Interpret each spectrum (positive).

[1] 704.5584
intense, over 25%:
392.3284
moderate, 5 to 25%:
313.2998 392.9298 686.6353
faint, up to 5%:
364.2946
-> C39H79NO7P+; most likely C39H78NO7P as [M+H]+. No structure assigned. A better scan would help confirm this. It comes off at 1396 s.
Annotated peaks: 392.3284 C21H47NO3P+

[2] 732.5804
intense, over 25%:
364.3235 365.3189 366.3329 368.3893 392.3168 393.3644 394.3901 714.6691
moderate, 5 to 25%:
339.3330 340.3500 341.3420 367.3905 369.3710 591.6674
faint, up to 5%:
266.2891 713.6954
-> Best ion formula, uncertain: C41H81NO7P+. The selected precursor is its M+2 isotope peak. It comes off at 1397 s.

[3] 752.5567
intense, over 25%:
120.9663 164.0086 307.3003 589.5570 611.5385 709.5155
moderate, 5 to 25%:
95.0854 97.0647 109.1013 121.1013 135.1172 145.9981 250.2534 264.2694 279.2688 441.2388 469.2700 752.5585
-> A weak lead: PE O-36:2, C41H80NO7P, [M+Na]+. This ion alone may not settle the call. It comes off at 1399 s.
Annotated peaks: 752.5585 precursor; 709.5155 C39H75NaO7P+ (loss of C2H5N); 611.5385 C39H72NaO3+ (loss of C2H8NO4P); 589.5570 C39H73O3+ (loss of C2H7NNaO4P); 469.2700 C23H43NaO6P+; 441.2388 C21H39NaO6P+; 307.3003 C21H39O+; 279.2688 C19H35O+; 264.2694 C18H34N+; 250.2534 C17H32N+; 164.0086 C2H8NNaO4P+; 145.9981 C2H6NNaO3P+; 135.1172 C10H15+; 121.1013 C9H13+; 109.1013 C8H13+; 97.0647 C6H9O+; 95.0854 C7H11+

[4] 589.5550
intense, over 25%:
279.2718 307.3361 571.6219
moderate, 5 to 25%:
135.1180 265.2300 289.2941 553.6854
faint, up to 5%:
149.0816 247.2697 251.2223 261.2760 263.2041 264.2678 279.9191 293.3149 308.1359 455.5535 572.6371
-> Composition C39H73O3+; not identified further. A better scan would help confirm this. Much of the strong signal is not assigned to this ion. It comes off at 1401 s.

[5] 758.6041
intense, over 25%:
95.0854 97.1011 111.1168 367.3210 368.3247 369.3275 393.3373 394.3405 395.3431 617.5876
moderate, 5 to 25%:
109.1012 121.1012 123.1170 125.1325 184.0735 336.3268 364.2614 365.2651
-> Best ion formula, uncertain: C43H85NO7P+. A better scan would help confirm this. It comes off at 1406 s.
Annotated peaks: 617.5876 C41H77O3+ (loss of C2H8NO4P); 393.3373 C25H45O3+; 367.3210 C23H43O3+; 364.2614 C18H39NO4P+; 336.3268 C22H42NO+; 184.0735 C5H15NO4P+; 125.1325 C9H17+; 123.1170 C9H15+; 121.1012 C9H13+; 111.1168 C8H15+; 109.1012 C8H13+; 97.1011 C7H13+; 95.0854 C7H11+

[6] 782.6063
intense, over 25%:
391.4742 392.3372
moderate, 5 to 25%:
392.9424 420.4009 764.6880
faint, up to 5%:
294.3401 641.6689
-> Best ion formula, uncertain: C45H85NO7P+. A better scan would help confirm this. It comes off at 1429 s.

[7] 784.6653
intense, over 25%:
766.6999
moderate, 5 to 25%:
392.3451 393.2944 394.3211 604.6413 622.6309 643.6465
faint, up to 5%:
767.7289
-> Best ion formula, uncertain: C46H90NO8+. A better scan would help confirm this. Much of the strong signal is not assigned to this ion. It comes off at 1431 s.

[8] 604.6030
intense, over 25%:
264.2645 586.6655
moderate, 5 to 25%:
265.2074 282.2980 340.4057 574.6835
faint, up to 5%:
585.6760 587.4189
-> Best ion formula, uncertain: C40H78NO2+. Much of the strong signal is not assigned to this ion. It comes off at 1433 s.

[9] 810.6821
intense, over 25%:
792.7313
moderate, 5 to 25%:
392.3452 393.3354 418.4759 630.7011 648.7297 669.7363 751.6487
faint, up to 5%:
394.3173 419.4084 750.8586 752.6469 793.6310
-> Composition C48H92NO8+; not identified further. A better scan would help confirm this. Much of the strong signal is not assigned to this ion. It comes off at 1435 s.

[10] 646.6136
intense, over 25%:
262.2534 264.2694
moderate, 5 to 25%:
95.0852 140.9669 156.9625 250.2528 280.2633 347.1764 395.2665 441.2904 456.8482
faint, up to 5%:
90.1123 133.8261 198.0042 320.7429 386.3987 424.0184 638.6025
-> Best ion formula, uncertain: C42H80NO3+. This ion alone may not settle the call. It comes off at 1436 s.
Annotated peaks: 386.3987 C24H52NO2+; 280.2633 C18H34NO+; 264.2694 C18H34N+; 262.2534 C18H32N+; 250.2528 C17H32N+; 95.0852 C7H11+

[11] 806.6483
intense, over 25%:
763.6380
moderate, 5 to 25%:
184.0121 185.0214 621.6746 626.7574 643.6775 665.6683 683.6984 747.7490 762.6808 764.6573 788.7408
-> Best ion formula, uncertain: C46H89NNaO8+. This ion alone may not settle the call. It comes off at 1442 s.

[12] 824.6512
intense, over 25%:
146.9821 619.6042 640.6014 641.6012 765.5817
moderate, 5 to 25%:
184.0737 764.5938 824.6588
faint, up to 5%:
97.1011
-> Best ion formula, uncertain: C46H92NNaO7P+. It comes off at 1446 s.
Annotated peaks: 824.6588 precursor; 764.5938 C43H84NNaO6P+ (loss of C3H8O); 619.6042 C41H79O3+; 146.9821 C2H5NaO4P+

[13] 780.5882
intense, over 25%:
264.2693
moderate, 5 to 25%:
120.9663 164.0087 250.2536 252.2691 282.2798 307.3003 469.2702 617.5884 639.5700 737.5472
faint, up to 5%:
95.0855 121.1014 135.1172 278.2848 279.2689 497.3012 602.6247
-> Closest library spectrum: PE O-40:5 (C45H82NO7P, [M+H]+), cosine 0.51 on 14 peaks; too weak to name it. It comes off at 1457 s.

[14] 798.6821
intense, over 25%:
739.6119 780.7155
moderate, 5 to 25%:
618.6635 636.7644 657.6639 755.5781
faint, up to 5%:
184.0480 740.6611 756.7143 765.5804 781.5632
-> Best ion formula, uncertain: C47H92NO8+. A better scan would help confirm this. It comes off at 1461 s.

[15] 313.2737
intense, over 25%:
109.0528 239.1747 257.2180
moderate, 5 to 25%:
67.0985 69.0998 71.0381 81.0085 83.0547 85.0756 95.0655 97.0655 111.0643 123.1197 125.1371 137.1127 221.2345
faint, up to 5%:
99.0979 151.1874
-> Composition C19H37O3+; not identified further. A better scan would help confirm this. Much of the strong signal is not assigned to this ion. It comes off at 1475 s.

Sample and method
Organism: Homo sapiens
Instrument: LTQ Orbitrap Velos
Material: cultured cells (lipid extract)
Genotype: ZIKV NS4B expression
Method: positive ion mode lipidomics, LC-MS/MS
Strain: HEK293T cell line
Data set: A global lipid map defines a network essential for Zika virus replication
Keywords: lipidomics, Zika virus
